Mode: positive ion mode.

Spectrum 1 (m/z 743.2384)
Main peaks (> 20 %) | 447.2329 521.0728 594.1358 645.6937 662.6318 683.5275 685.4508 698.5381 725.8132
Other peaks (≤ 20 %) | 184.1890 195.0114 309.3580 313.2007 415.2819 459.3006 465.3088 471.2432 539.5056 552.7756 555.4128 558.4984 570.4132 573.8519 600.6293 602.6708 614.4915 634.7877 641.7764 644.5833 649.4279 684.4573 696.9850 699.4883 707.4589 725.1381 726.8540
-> Ion formula probably C33H43O19+. Much of the strong signal is not assigned to this ion. Eluted at 2078 s.

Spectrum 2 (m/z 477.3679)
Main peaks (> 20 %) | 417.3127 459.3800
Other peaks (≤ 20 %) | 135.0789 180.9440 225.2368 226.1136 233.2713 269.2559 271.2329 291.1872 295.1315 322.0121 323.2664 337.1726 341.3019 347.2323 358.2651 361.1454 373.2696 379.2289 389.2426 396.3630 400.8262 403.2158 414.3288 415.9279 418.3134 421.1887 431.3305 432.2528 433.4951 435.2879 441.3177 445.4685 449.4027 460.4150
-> Ion formula probably C28H49N2O4+. This scan alone may not settle the call. Much of the strong signal is not assigned to this ion. Eluted at 2075 s.

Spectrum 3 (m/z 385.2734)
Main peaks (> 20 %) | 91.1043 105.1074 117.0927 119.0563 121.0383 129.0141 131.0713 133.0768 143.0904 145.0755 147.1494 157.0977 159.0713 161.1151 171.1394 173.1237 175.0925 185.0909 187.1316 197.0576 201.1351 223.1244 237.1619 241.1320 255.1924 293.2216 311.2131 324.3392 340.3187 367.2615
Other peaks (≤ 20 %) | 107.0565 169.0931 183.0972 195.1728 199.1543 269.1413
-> Ion formula probably C25H37O3+. Much of the strong signal is not assigned to this ion. Eluted at 1978 s.

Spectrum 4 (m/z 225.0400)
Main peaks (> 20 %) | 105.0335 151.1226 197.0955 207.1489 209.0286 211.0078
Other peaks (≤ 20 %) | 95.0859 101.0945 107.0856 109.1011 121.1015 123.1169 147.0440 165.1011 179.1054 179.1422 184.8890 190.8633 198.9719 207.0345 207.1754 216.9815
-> Not annotated. Eluted at 2122 s.

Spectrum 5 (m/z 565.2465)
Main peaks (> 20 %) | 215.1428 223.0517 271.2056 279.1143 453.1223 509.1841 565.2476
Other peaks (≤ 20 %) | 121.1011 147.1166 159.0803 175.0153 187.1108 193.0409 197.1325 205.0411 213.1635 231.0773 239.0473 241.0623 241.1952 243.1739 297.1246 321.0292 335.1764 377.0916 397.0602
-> Ion formula probably C29H43O7P2+. Estimated probability 0.58. Eluted at 2019 s.
Peak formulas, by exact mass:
159.0803 C11H11O+
175.0153 C6H8O4P+
213.1635 C16H21+
215.1428 C15H19O+
223.0517 C11H12O3P+
241.0623 C11H14O4P+
243.1739 C17H23O+
271.2056 C19H27O+
279.1143 C15H20O3P+
297.1246 C15H22O4P+
335.1764 C19H28O3P+
377.0916 C15H23O7P2+
397.0602 C17H19O7P2+
453.1223 C21H27O7P2+
509.1841 C25H35O7P2+ (C4H8 lost)
565.2476 C29H43O7P2+ (precursor)

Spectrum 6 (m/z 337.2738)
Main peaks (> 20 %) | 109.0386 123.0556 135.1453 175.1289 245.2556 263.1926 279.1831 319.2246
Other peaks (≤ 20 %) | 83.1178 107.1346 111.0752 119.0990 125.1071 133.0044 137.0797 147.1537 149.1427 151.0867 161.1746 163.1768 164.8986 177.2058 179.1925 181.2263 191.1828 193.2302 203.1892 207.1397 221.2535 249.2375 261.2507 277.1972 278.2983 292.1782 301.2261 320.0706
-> The ion is C21H37O3+. This scan alone may not settle the call. Much of the strong signal is not assigned to this ion. Eluted at 2001 s.

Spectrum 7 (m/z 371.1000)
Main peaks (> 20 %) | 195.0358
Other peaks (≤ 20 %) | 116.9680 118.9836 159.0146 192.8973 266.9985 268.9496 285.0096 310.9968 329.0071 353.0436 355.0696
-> Likely siloxane background ion. This scan alone may not settle the call. Estimated probability 0.93. Eluted at 2125 s.

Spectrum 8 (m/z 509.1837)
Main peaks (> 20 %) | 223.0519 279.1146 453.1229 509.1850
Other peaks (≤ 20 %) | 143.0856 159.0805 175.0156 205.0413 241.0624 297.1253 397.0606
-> Likely metal adduct ion. Estimated probability 0.66. Eluted at 2023 s.

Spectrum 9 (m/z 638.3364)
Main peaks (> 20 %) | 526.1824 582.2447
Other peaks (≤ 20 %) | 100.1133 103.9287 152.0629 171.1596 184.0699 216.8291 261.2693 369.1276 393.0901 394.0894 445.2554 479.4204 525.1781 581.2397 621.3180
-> Ion formula probably C33H54NO7P2+. This ion alone may not settle the call. Much of the strong signal is not assigned to this ion. Eluted at 2007 s.

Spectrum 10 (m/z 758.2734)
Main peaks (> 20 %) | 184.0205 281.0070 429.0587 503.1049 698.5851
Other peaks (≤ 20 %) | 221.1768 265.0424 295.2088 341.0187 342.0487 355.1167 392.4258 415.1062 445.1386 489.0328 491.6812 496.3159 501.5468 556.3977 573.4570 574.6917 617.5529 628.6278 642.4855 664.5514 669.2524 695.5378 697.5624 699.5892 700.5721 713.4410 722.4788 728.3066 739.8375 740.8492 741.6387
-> Formula candidates: C40H44N3O10S+ (score 0.12, explains 61%). Eluted at 2090 s.

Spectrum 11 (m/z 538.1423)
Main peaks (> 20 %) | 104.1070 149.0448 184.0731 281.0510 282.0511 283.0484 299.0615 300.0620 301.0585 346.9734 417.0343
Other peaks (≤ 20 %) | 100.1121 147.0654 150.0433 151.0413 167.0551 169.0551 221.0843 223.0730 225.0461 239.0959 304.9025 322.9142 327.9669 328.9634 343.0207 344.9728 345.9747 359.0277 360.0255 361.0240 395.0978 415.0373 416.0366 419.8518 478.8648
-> Fragments with one fitting formula: 104.1070 C5H14NO+, 100.1121 C6H14N+. Often a marker: 104.1070 (choline); isomers are possible. Eluted at 2049 s.

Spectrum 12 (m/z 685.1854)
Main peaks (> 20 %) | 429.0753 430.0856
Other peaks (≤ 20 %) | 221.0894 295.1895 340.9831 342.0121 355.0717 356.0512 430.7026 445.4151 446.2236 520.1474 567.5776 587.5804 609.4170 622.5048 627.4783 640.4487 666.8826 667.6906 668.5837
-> Likely siloxane background ion. This scan alone may not settle the call. Estimated probability 0.93. Eluted at 2114 s.

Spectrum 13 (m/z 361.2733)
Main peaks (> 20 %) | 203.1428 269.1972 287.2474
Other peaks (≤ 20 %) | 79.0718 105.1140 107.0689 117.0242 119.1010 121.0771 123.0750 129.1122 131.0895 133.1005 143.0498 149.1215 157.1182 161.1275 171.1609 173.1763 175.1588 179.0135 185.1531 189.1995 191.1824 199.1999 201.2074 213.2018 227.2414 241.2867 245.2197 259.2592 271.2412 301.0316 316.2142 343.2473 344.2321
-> Ion formula probably C23H37O3+. Much of the strong signal is not assigned to this ion. Eluted at 1995 s.

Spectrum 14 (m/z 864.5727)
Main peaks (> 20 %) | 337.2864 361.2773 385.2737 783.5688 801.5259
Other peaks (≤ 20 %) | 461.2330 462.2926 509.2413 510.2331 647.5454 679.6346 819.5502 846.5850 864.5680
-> Ion formula probably C48H83NO10P+. Estimated probability 0.52. Eluted at 2040 s.
Peak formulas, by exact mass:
337.2864 C18H42O3P+
361.2773 C26H35N+•
385.2737 C25H37O3+
819.5502 C47H80O9P+ (CH3NO lost)
864.5680 C48H83NO10P+ (precursor)

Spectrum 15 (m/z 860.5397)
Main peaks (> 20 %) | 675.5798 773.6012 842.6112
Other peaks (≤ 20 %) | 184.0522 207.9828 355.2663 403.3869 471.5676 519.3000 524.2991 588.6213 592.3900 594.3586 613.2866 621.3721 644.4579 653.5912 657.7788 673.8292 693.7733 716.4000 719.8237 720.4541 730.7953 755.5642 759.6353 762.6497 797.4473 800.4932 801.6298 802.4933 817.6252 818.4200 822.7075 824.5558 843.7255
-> Ion formula probably C46H80NNaO10P+. This ion alone may not settle the call. Eluted at 2031 s.

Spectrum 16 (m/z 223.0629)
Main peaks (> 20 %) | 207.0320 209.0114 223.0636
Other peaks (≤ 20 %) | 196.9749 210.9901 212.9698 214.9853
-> Likely siloxane background ion. Estimated probability 0.95. Eluted at 2109 s.

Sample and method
Sample origin: Mus musculus
Acquired on: LTQ Orbitrap Velos
Study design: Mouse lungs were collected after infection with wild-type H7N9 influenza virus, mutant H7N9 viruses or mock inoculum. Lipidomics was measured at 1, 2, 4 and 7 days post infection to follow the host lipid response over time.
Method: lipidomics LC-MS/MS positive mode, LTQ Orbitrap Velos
Material: lung
Time: 7 days
Project: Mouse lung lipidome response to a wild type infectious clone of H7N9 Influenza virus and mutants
